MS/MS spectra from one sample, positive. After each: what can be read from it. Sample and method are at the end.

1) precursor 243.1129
70.0658(5) <C4H8N+>,
84.0813(14) <C5H10N+>,
86.0972(12),
106.0652(14) <C7H8N+>,
110.0715(5),
114.0551(5) <C5H8NO2+>,
124.0393(9) <C6H6NO2+>,
130.0651(43) <C9H8N+>,
146.0600(9) <C9H8NO+>,
150.0549(54) <C8H8NO2+>,
156.0807(31) <C11H10N+>,
168.0796(5),
170.0962(100) <C12H12N+>,
171.0995(6),
182.0965(10) <C13H12N+>,
188.0710(18) <C11H10NO2+>,
199.1230(5) <C13H15N2+>,
243.1124(31) <C14H15N2O2+ (precursor)>
Result: Ion formula probably C14H15N2O2+. Confidence 0.53. RT = 3.1 min.
Ranked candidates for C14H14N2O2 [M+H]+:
  C=CC1NC(C(=O)O)Cc2c1[nH]c1ccccc21 (in silico) 0.13
  not listed 0.87

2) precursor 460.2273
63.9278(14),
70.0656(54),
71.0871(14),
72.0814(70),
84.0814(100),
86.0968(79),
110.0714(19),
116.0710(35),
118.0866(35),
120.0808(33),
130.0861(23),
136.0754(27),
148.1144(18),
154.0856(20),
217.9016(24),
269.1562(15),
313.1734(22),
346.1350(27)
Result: Small ions: 130.0861 C6H12NO2+, 120.0808 C8H10N+, 118.0866 C5H12NO2+, 116.0710 C5H10NO2+, 110.0714 C5H8N3+, 86.0968 C5H12N+, 84.0814 C5H10N+, 72.0814 C4H10N+, 70.0656 C4H8N+. Often a marker: 120.0808 (phenylalanine immonium), 110.0714 (histidine immonium), 86.0968 (leucine or isoleucine immonium); isomers are possible. Formula: undetermined. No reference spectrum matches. RT = 3.0 min

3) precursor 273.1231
84.0813(96) <C5H10N+>,
162.0548(32) <C9H8NO2+>,
273.1230(100) <C15H17N2O3+ (precursor)>
Result: Ion formula probably C15H17N2O3+. Confidence 0.64. RT = 3.0 min

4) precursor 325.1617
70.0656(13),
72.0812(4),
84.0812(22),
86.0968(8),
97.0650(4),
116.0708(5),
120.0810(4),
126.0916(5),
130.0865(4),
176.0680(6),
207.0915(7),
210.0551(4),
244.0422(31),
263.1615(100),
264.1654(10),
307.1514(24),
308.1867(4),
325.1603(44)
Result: Neutral losses: H2O to 307.1514. Small ions: 116.0708 C5H10NO2+, 86.0968 C5H12N+, 84.0812 C5H10N+, 70.0656 C4H8N+. Often a marker: 84.0812 (lysine or pipecolate immonium); isomers are possible. Formula: undetermined. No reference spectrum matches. RT = 2.9 min

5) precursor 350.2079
70.0657(25) <C4H8N+>,
72.0813(10) <C4H10N+>,
82.0655(6) <C5H8N+>,
84.0813(39) <C5H10N+>,
86.0969(24) <C5H12N+>,
101.0598(9) <C5H9O2+>,
112.1122(10) <C7H14N+>,
116.0711(13) <C5H10NO2+>,
120.0809(100) <C8H10N+>,
130.0859(12) <C6H12NO2+>,
132.1022(9) <C6H14NO2+>,
191.1176(62) <C11H15N2O+>,
192.1027(7) <C11H14NO2+>,
192.1215(6),
219.1127(10) <C12H15N2O2+>,
232.1332(7) <C14H18NO2+>,
281.2224(7),
287.1392(7) <C16H19N2O3+>
Result: C18H28N3O4+; most likely C18H27N3O4 as [M+H]+. No structure assigned. Confidence 0.74. RT = 3.0 min.
Ranked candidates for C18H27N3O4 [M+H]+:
  Ala-Phe-Leu, CC(C)CC(NC(=O)C(Cc1ccccc1)NC(=O)C(C)N)C(=O)O 0.18
  not listed 0.82

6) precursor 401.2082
70.0657(31) <C4H8N+>,
72.0814(100) <C4H10N+>,
84.0814(29) <C5H10N+>,
86.0969(37) <C5H12N+>,
89.1076(25) <C4H13N2+>,
107.0494(10) <C7H7O+>,
110.0718(9),
116.0711(8) <C5H10NO2+>,
120.0813(11) <C8H10N+>,
129.1024(8) <C6H13N2O+>,
130.0859(4) <C6H12NO2+>,
140.0698(5) <C7H10NO2+>,
143.1180(7) <C7H15N2O+>,
146.0812(12) <C6H12NO3+>,
161.1313(5),
185.1647(9) <C10H21N2O+>,
255.0650(5) <C15H11O4+>,
401.2134(20)
Result: Ion formula probably C22H29N2O5+. This scan alone may not settle the call. Confidence 0.71. RT = 3.0 min.
Ranked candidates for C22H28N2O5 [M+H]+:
  O=C(CCc1ccc(O)cc1)NCCCCNC(=O)CCc1ccc(O)c(O)c1 (in silico) 0.14
  not listed 0.86

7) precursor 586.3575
54.9479(4),
70.0657(17),
72.0451(26),
80.0504(4),
84.0814(18),
86.0969(12),
96.0448(21),
98.0612(4),
116.0711(13),
126.0549(18),
144.0657(15),
162.0760(100) <C6H12NO4+>,
182.8906(4),
198.1122(14) <C10H16NO3+>,
206.1174(10) <C12H16NO2+>,
248.7933(5),
314.9025(5),
534.0524(5)
Result: Ion formula probably C30H52NO10+. The call may need more than this one scan. Confidence 0.52. RT = 2.9 min

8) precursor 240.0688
83.0133(14) <C4H3O2+>,
94.0656(5) <C6H8N+>,
101.0059(3),
103.0215(4) <C4H7OS+>,
110.0603(7) <C6H8NO+>,
118.0652(4) <C8H8N+>,
120.0809(43) <C8H10N+>,
131.0162(29) <C5H7O2S+>,
134.0966(4) <C9H12N+>,
146.0601(4) <C9H8NO+>,
148.0754(3),
164.0705(100) <C9H10NO2+>,
165.0742(5),
166.0683(9) <C9H12NS+>,
178.0861(7) <C10H12NO2+>,
192.0653(13) <C10H10NO3+>,
212.0738(29) <C10H14NO2S+>,
240.0685(26) <C11H14NO3S+ (precursor)>
Result: Ion formula probably C11H14NO3S+. Confidence 0.58. RT = 3.0 min.
Ranked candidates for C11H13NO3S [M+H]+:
  CSCCC1C(=O)OCc2ccc(C=O)n21 0.10
  not listed 0.90

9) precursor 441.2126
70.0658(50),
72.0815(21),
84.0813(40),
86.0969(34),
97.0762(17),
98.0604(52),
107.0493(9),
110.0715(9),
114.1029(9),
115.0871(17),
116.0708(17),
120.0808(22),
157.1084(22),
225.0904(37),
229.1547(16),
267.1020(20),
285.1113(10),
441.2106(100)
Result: Small ions: 157.1084 C6H13N4O+, 120.0808 C8H10N+, 116.0708 C5H10NO2+, 115.0871 C5H11N2O+, 114.1029 C5H12N3+, 110.0715 C5H8N3+, 107.0493 C7H7O+, 98.0604 C5H8NO+, 97.0762 C5H9N2+, 86.0969 C5H12N+, 84.0813 C5H10N+. Often a marker: 120.0808 (phenylalanine immonium), 110.0715 (histidine immonium), 86.0969 (leucine or isoleucine immonium); isomers are possible. Formula: undetermined. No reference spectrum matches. RT = 3.0 min

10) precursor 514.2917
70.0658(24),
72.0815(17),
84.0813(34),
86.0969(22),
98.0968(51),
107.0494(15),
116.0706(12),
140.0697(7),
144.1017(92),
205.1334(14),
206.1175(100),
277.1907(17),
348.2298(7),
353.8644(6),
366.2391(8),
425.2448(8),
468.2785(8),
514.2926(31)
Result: Small ions: 144.1017 C7H14NO2+, 116.0706 C5H10NO2+, 107.0494 C7H7O+, 98.0968 C6H12N+, 86.0969 C5H12N+, 84.0813 C5H10N+, 70.0658 C4H8N+. Often a marker: 86.0969 (leucine or isoleucine immonium), 84.0813 (lysine or pipecolate immonium), 70.0658 (proline immonium); isomers are possible. Formula: undetermined. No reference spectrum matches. RT = 2.9 min

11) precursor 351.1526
56.0504(2),
70.0657(8) <C4H8N+>,
72.0813(5) <C4H10N+>,
84.0812(13) <C5H10N+>,
86.0969(13) <C5H12N+>,
104.0531(2),
116.0708(5) <C5H10NO2+>,
120.0803(2),
130.0857(3),
157.1335(9) <C8H17N2O+>,
166.0852(3),
194.0423(10) <C7H9NNaO4+>,
220.0593(2),
238.0682(100) <C9H13NNaO5+>,
239.0717(8),
248.1378(4),
307.1265(4),
351.1511(66) <C15H24N2NaO6+ (precursor)>
Result: C15H24N2NaO6+; most likely C15H24N2O6 as [M+Na]+. No structure assigned. Class: Carboxylic acids and derivatives. Another ion of the same compound would help confirm this. Confidence 0.81. RT = 2.9 min

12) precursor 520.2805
70.0658(6) <C4H8N+>,
72.0814(3),
84.0813(4) <C5H10N+>,
86.0969(5) <C5H12N+>,
107.0494(14) <C7H7O+>,
112.1123(11) <C7H14N+>,
116.0710(5) <C5H10NO2+>,
120.0809(3),
149.0599(6) <C9H9O2+>,
206.1174(100) <C12H16NO2+>,
207.1202(7),
220.1328(20) <C13H18NO2+>,
260.1636(2),
277.1908(11) <C16H25N2O2+>,
425.2436(21) <C17H37N4O6S+>,
425.3017(2),
520.2798(31) <C22H42N5O7S+ (precursor)>
Result: C22H42N5O7S+; most likely C22H41N5O7S as [M+H]+. No structure assigned. Class: Polypeptides. This scan alone may not settle the call. Confidence 0.88. RT = 3.0 min

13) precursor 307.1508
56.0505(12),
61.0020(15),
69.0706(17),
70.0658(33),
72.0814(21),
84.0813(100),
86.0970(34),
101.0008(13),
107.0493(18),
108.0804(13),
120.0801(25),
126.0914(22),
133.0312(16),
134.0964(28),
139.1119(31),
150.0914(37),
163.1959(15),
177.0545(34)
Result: Small ions: 139.1119 C9H15O+, 126.0914 C7H12NO+, 108.0804 C7H10N+, 107.0493 C7H7O+, 86.0970 C5H12N+, 84.0813 C5H10N+, 72.0814 C4H10N+, 70.0658 C4H8N+. Often a marker: 86.0970 (leucine or isoleucine immonium), 84.0813 (lysine or pipecolate immonium), 70.0658 (proline immonium); isomers are possible. Formula: undetermined. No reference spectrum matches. RT = 2.9 min

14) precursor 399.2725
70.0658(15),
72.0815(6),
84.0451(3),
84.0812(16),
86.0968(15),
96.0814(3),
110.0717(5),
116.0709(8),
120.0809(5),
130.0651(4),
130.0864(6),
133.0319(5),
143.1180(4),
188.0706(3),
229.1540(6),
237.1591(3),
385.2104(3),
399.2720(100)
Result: Small ions: 143.1180 C7H15N2O+, 130.0864 C6H12NO2+, 130.0651 C9H8N+, 120.0809 C8H10N+, 116.0709 C5H10NO2+, 110.0717 C5H8N3+, 96.0814 C6H10N+, 86.0968 C5H12N+, 84.0812 C5H10N+, 84.0451 C4H6NO+, 70.0658 C4H8N+. Often a marker: 130.0651 (indole methylene), 120.0809 (phenylalanine immonium), 110.0717 (histidine immonium); isomers are possible. Formula: undetermined. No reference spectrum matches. RT = 3.0 min

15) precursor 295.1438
55.0550(10) <C4H7+>,
59.0499(2),
83.0497(6) <C5H7O+>,
84.0812(2),
101.0600(14) <C5H9O2+>,
195.0915(60) <C13H11N2+>,
196.0949(5),
295.1436(100) <C18H19N2O2+ (precursor)>
Result: Tentatively 5-(2-phenylbenzimidazol-1-yl)pentanoic acid, O=C(O)CCCCn1c(-c2ccccc2)nc2ccccc21 (C18H18N2O2, [M+H]+). Confidence 0.62. RT = 3.0 min.
Ranked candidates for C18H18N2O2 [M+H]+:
  5-(2-phenylbenzimidazol-1-yl)pentanoic acid, O=C(O)CCCCn1c(-c2ccccc2)nc2ccccc21 0.62
  5-(acridin-9-ylamino)pentanoic acid, O=C(O)CCCCNc1c2ccccc2nc2ccccc12 0.03
  not listed 0.35

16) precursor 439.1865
70.0658(6) <C4H8N+>,
72.0814(37) <C4H10N+>,
84.0813(9) <C5H10N+>,
86.0971(6) <C5H12N+>,
116.0708(5) <C5H10NO2+>,
147.0439(4) <C9H7O2+>,
201.0544(100) <C12H9O3+>,
202.0583(6),
256.0601(67) <C14H10NO4+>,
257.0638(4),
291.0638(9),
298.1072(28) <C17H16NO4+>,
315.1339(6) <C17H19N2O4+>,
323.0907(43) <C19H15O5+>,
324.0949(5),
394.1646(5) <C23H24NO5+>,
422.1590(35) <C24H24NO6+>,
439.1863(74) <C24H27N2O6+ (precursor)>
Result: C24H27N2O6+; most likely C24H26N2O6 as [M+H]+. No structure assigned. Confidence 0.87. RT = 3.0 min

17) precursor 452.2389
69.0704(6) <C5H9+>,
70.0657(27) <C4H8N+>,
72.0814(10) <C4H10N+>,
84.0811(36) <C5H10N+>,
86.0969(55) <C5H12N+>,
100.0761(44) <C5H10NO+>,
116.0706(19) <C5H10NO2+>,
120.0806(11) <C8H10N+>,
128.0710(7) <C6H10NO2+>,
130.0865(7) <C6H12NO2+>,
146.0811(100) <C6H12NO3+>,
209.0638(5),
210.0888(6),
259.1656(47) <C12H23N2O4+>,
434.9270(6)
Result: C22H34N3O7+; most likely C22H33N3O7 as [M+H]+. No structure assigned. Class: Carboxylic acids and derivatives. Confidence 0.87. RT = 3.0 min

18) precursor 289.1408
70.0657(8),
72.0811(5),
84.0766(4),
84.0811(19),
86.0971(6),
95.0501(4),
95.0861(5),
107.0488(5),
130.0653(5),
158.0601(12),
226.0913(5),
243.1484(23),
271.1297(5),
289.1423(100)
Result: Small ions: 130.0653 C9H8N+, 95.0861 C7H11+, 86.0971 C5H12N+, 84.0811 C5H10N+, 72.0811 C4H10N+, 70.0657 C4H8N+. Often a marker: 130.0653 (indole methylene), 86.0971 (leucine or isoleucine immonium), 84.0811 (lysine or pipecolate immonium); isomers are possible. Formula: undetermined. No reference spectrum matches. RT = 3.0 min

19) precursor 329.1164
70.0658(3),
72.0814(11) <C4H10N+>,
84.0812(5) <C5H10N+>,
86.0970(2),
115.0214(3),
124.0757(3),
126.0551(7) <C6H8NO2+>,
138.0549(3),
156.0477(4),
158.0634(3),
166.0323(3),
184.0426(100) <C8H10NO2S+>,
185.0458(5),
212.0370(2),
283.1103(10),
311.1051(4),
329.1161(46) <C14H21N2O5S+ (precursor)>
Result: Ion formula probably C14H21N2O5S+. Confidence 0.62. RT = 3.1 min

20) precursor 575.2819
70.0660(7) <C4H8N+>,
72.0816(4),
84.0814(5) <C5H10N+>,
86.0968(23) <C5H12N+>,
108.0561(9) <C5H6N3+>,
110.0714(16) <C5H8N3+>,
116.0707(28) <C5H10NO2+>,
179.0930(5) <C8H11N4O+>,
182.0812(11) <C9H12NO3+>,
204.0763(23) <C10H10N3O2+>,
222.0868(32) <C10H12N3O3+>,
229.1549(13) <C11H21N2O3+>,
275.1151(10) <C13H15N4O3+>,
319.1395(100),
320.1430(9),
347.1346(92) <C16H19N4O5+>,
348.1386(11),
460.2192(23) <C22H30N5O6+>
Result: Ion formula probably C27H39N6O8+. The call may need more than this one scan. Confidence 0.61. RT = 3.0 min.
Ranked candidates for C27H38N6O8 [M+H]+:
  O=C1CCC(C(=O)NCC(=O)N2CCCC2C(=O)N2CCCC2C(=O)N2CCCC2C(=O)N2CCCC2C(=O)O)N1 (in silico) 0.10
  not listed 0.90

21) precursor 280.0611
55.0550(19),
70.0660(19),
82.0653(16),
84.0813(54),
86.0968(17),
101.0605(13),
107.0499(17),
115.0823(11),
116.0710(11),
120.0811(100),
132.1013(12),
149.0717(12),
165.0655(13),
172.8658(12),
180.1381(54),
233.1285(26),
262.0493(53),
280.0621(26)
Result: Small ions: 116.0710 C5H10NO2+, 86.0968 C5H12N+, 84.0813 C5H10N+, 82.0653 C5H8N+. Often a marker: 86.0968 (leucine or isoleucine immonium), 84.0813 (lysine or pipecolate immonium); isomers are possible. Formula: undetermined. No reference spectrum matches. RT = 3.0 min

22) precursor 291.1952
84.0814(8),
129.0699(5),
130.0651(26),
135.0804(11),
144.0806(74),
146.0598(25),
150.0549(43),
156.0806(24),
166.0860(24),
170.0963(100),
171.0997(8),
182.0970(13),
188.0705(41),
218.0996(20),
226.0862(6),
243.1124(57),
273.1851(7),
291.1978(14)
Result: Composition C18H27O3+; not identified further. This scan alone may not settle the call. Some main peaks are unassigned, so the spectrum may be mixed. RT = 3.0 min

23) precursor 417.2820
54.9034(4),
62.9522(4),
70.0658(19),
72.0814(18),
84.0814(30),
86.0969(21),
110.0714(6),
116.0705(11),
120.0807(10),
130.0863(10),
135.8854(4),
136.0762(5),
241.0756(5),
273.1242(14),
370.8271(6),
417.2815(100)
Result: Small ions: 136.0762 C8H10NO+, 130.0863 C6H12NO2+, 120.0807 C8H10N+, 116.0705 C5H10NO2+, 110.0714 C5H8N3+, 86.0969 C5H12N+, 84.0814 C5H10N+, 72.0814 C4H10N+, 70.0658 C4H8N+. Often a marker: 136.0762 (tyrosine immonium), 120.0807 (phenylalanine immonium), 110.0714 (histidine immonium); isomers are possible. Formula candidates: C18H37N6O5+ (score 0.17, explains 70%). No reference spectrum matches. RT = 3.0 min

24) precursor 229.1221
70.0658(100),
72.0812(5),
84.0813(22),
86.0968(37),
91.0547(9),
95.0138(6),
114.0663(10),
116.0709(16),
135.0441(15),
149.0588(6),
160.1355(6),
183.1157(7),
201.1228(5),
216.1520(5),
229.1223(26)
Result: Small ions: 91.0547 C7H7+, 86.0968 C5H12N+, 84.0813 C5H10N+, 72.0812 C4H10N+, 70.0658 C4H8N+. Often a marker: 86.0968 (leucine or isoleucine immonium), 84.0813 (lysine or pipecolate immonium), 70.0658 (proline immonium); isomers are possible. Formula: undetermined. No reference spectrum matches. RT = 3.0 min

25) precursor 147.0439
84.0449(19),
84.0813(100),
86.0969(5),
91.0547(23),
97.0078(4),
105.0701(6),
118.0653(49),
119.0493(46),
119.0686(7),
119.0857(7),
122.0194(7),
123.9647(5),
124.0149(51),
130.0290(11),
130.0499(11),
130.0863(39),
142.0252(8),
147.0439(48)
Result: Neutral losses: CO to 119.0493. Small ions: 91.0547 C7H7+, 84.0813 C5H10N+, 84.0449 C4H6NO+. Often a marker: 91.0547 (benzyl or tropylium), 84.0813 (lysine or pipecolate immonium), 84.0449 (glutamate or glutamine fragment); isomers are possible. Formula: undetermined. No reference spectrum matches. RT = 3.0 min

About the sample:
Species: Rattus norvegicus
Mass spectrometer: Q Exactive
Preparation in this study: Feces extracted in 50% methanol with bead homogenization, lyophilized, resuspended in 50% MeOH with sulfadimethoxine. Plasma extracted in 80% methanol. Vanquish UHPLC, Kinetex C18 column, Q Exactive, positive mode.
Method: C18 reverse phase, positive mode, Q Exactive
Latitude and longitude as deposited: 42.06 N, 87.67 W
Treatment: prebiotic diet (GOS and polydextrose)
Material: feces
Time: time point 1
Strain: Sprague Dawley
Extract: methanol-water methanol-water (1:1)
Data set: ONR Primary - Stool and Plasma
Repository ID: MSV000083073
